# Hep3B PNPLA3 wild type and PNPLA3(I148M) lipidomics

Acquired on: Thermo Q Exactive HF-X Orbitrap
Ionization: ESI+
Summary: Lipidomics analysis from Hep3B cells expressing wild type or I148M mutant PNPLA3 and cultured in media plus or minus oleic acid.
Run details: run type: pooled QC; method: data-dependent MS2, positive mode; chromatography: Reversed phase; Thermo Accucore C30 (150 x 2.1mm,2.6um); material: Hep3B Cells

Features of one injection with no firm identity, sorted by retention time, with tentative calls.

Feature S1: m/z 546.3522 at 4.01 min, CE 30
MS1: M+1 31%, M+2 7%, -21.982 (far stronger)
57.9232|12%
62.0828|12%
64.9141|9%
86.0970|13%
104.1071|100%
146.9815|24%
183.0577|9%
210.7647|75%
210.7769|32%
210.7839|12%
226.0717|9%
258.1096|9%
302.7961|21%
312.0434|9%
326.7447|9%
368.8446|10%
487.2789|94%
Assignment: Tentatively the lipid LPC 18:0 (C26H54NO7P, [M+Na]+).

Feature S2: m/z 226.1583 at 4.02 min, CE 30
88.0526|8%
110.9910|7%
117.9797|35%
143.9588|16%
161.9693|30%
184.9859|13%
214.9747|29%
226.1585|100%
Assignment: Likely inorganic or metal-containing ion. Estimated probability 0.80. The spectrum may be mixed.

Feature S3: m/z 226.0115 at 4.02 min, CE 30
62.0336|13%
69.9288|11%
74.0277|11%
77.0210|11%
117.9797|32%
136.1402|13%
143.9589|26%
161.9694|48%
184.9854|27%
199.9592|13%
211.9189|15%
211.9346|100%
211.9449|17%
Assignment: Likely inorganic or metal-containing ion. Estimated probability 0.65. The spectrum may be mixed.

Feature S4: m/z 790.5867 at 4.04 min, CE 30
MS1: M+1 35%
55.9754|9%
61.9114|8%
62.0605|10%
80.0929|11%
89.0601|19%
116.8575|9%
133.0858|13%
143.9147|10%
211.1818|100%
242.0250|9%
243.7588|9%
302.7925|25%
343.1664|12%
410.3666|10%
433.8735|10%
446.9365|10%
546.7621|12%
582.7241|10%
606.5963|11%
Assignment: No confident match or formula.

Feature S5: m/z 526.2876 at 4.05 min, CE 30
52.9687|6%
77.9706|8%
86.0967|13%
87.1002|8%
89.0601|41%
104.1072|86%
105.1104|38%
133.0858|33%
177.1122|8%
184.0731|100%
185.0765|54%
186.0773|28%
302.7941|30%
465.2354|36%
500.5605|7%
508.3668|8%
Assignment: Not annotated. The spectrum may be mixed.

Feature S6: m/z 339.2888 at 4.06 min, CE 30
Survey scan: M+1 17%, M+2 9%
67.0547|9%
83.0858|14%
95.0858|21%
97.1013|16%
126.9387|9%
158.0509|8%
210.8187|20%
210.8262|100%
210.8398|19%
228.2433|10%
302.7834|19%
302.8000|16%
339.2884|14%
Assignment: Unknown.

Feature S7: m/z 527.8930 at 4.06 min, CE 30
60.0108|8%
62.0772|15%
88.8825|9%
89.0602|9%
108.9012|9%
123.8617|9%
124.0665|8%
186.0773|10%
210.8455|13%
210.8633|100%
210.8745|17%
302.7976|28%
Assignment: Likely inorganic or metal-containing ion. Estimated probability 0.65.

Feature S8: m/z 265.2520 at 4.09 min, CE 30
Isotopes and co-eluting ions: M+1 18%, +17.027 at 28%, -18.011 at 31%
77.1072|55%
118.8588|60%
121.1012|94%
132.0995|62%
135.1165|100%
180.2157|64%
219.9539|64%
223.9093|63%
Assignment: Best ion formula, uncertain: C18H33O+. Some main peaks are unassigned, so the spectrum may be mixed.

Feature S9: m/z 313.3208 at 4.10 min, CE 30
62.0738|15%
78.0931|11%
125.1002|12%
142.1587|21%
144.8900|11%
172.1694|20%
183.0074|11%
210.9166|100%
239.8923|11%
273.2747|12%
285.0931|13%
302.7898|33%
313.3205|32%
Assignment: Best ion formula, uncertain: C19H41N2O+. The call may need more than this one scan. Some main peaks are unassigned, so the spectrum may be mixed.

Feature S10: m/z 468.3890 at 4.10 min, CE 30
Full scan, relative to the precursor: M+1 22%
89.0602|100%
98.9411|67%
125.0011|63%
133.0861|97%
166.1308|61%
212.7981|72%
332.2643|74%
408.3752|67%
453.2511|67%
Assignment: Best ion formula, uncertain: C24H54NO7+. Some main peaks are unassigned, so the spectrum may be mixed.

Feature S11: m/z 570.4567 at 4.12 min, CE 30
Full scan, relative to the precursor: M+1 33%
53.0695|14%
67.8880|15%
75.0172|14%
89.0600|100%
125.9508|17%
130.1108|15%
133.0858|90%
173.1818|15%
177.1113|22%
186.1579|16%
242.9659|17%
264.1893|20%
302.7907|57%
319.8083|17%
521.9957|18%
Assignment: Best ion formula, uncertain: C29H64NO9+. The call may need more than this one scan.

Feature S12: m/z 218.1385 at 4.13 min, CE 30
51.0480|26%
100.0768|27% [C5H10NO+ loss of C5H10O3]
105.8805|31%
151.0749|100% [C9H11O2+ loss of CH9NO2]
Assignment: Best ion formula, uncertain: C10H20NO4+. Estimated probability 0.89. The spectrum may be mixed.

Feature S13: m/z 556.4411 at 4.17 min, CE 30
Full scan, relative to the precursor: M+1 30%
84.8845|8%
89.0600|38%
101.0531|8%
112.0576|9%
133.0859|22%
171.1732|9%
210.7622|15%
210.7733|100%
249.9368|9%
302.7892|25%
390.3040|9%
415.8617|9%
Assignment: Best ion formula, uncertain: C28H62NO9+. Some main peaks are unassigned, so the spectrum may be mixed.

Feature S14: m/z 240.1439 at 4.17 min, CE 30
73.0290|47% [C3H5O2+ loss of C6H17NO4]
89.0602|100% [C4H9O2+ loss of C5H13NO4]
133.0860|45% [C6H13O3+ loss of C3H9NO3]
171.0377|31%
191.0760|26%
191.0859|27%
195.1225|68% [C8H19O5+ loss of CH3NO]
Assignment: [M+NH4]+ of C9H18O6; a weak lead is 2-[2-[2-(2-hydroxyethoxy)ethoxy]ethoxy]ethyl formate, O=COCCOCCOCCOCCO or something close to it. Class: Carboxylic acids and derivatives. Estimated probability 0.52. The spectrum may be mixed.
Ranked candidates for C9H18O6 [M+NH4]+: 42% 2-[2-[2-(2-hydroxyethoxy)ethoxy]ethoxy]ethyl formate, O=COCCOCCOCCOCCO | 58% other

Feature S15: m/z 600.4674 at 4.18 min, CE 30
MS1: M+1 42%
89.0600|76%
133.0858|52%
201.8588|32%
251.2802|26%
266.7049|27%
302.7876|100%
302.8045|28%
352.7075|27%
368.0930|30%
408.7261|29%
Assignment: Ion formula C30H66NO10+; adduct and structure open. Some main peaks are unassigned, so the spectrum may be mixed.
